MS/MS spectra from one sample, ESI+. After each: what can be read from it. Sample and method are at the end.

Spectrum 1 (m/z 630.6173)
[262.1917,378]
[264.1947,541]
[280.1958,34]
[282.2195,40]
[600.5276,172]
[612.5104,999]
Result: Ion formula C42H80NO2+; adduct and structure open. This scan alone may not settle the call. Some main peaks are unassigned, so the spectrum may be mixed. RT = 24.5 min

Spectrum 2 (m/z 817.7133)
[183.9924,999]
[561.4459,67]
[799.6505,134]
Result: Ion formula C47H98N2O6P+; adduct and structure open. This scan alone may not settle the call. RT = 24.5 min

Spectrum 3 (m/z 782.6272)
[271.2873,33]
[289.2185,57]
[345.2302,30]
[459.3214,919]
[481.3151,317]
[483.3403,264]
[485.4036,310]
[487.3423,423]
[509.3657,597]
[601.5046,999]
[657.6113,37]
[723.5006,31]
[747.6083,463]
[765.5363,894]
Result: Ion formula C49H84NO6+; adduct and structure open. This scan alone may not settle the call. RT = 24.6 min

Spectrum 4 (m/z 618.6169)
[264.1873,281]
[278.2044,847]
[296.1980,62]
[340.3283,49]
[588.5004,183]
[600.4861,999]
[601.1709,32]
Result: Ion formula C41H80NO2+; adduct and structure open. This scan alone may not settle the call. Some main peaks are unassigned, so the spectrum may be mixed. RT = 24.7 min

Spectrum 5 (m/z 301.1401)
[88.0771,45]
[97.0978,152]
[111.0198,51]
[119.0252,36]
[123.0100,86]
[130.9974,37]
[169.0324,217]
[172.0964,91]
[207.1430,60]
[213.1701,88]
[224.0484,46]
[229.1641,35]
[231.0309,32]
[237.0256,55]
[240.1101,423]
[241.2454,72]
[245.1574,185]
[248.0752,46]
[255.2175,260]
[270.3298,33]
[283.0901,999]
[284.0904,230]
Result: Ion formula C16H22NaO4+; adduct and structure open. This ion alone may not settle the call. Some main peaks are unassigned, so the spectrum may be mixed. RT = 24.8 min

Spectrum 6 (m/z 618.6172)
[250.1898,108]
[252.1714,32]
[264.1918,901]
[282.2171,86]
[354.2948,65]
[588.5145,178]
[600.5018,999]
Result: Ion formula C41H80NO2+; adduct and structure open. This scan alone may not settle the call. Some main peaks are unassigned, so the spectrum may be mixed. RT = 24.8 min

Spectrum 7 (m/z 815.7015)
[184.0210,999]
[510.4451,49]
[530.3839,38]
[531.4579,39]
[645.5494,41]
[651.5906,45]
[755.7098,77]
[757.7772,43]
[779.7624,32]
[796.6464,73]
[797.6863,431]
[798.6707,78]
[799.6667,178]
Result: Best ion formula, uncertain: C47H96N2O6P+. This scan alone may not settle the call. RT = 24.9 min

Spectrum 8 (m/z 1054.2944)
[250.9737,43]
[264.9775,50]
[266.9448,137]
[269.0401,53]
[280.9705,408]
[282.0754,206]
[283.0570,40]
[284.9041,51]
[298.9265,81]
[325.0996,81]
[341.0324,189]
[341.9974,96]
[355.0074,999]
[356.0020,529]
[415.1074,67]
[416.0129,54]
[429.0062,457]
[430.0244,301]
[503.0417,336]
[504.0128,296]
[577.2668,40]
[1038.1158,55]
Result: Likely siloxane background ion. This scan alone may not settle the call. Estimated probability 0.93. RT = 25.0 min

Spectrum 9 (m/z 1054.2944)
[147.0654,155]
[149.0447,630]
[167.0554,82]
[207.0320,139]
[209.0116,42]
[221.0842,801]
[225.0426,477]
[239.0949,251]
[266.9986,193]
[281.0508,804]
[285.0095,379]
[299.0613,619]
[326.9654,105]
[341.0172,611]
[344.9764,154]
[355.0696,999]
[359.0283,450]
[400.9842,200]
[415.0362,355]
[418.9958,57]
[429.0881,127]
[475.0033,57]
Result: Fragments with one fitting formula: 149.0447 C5H9O5+, 147.0654 C6H11O4+. No formula scored well. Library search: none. RT = 25.0 min

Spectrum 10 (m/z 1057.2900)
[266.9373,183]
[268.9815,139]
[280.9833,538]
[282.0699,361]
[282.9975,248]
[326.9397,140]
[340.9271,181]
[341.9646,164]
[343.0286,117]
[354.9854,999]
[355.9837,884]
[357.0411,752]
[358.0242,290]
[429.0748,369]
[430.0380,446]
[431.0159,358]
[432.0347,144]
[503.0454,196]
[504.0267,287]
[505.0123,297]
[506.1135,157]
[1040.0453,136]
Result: Likely siloxane background ion. This scan alone may not settle the call. Estimated probability 0.93. RT = 25.0 min

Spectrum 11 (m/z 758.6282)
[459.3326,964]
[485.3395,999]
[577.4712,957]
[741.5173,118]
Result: Ion formula C47H84NO6+; adduct and structure open. Likely class: Glycerolipids. This scan alone may not settle the call. Estimated probability 0.97. RT = 25.0 min.
Peak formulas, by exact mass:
- 459.3326 C28H45NO4+•
- 577.4712 C35H63NO5+•

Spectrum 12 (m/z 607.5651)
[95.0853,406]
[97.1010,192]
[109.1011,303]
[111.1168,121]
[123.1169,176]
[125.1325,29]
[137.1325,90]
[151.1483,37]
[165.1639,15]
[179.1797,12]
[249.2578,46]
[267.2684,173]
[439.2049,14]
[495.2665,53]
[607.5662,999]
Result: Ion formula C39H75O4+; adduct and structure open. Estimated probability 1.00. RT = 25.0 min.
Peak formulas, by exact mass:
- 95.0853 C7H11+
- 97.1010 C7H13+
- 109.1011 C8H13+
- 111.1168 C8H15+
- 123.1169 C9H15+
- 125.1325 C9H17+
- 137.1325 C10H17+
- 151.1483 C11H19+
- 249.2578 C18H33+
- 267.2684 C18H35O+
- 607.5662 precursor

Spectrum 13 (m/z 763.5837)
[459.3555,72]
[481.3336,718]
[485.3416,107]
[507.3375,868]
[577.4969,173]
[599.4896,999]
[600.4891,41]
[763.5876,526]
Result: Ion formula C47H80NaO6+; adduct and structure open. This ion alone may not settle the call. Some main peaks are unassigned, so the spectrum may be mixed. RT = 25.0 min

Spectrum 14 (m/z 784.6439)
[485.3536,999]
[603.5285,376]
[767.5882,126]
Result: Ion formula C49H86NO6+; adduct and structure open. This scan alone may not settle the call. RT = 25.1 min

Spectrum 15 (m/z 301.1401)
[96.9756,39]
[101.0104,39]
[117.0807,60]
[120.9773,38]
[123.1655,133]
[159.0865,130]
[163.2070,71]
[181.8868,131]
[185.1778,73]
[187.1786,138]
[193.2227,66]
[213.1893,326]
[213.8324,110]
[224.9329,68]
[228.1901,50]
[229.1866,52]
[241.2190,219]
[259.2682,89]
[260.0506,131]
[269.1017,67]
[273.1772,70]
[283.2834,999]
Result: Ion formula C16H22NaO4+; adduct and structure open. This ion alone may not settle the call. Some main peaks are unassigned, so the spectrum may be mixed. RT = 25.1 min

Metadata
Organism or sample type: Homo sapiens
Instrument: LTQ Velos ETD
This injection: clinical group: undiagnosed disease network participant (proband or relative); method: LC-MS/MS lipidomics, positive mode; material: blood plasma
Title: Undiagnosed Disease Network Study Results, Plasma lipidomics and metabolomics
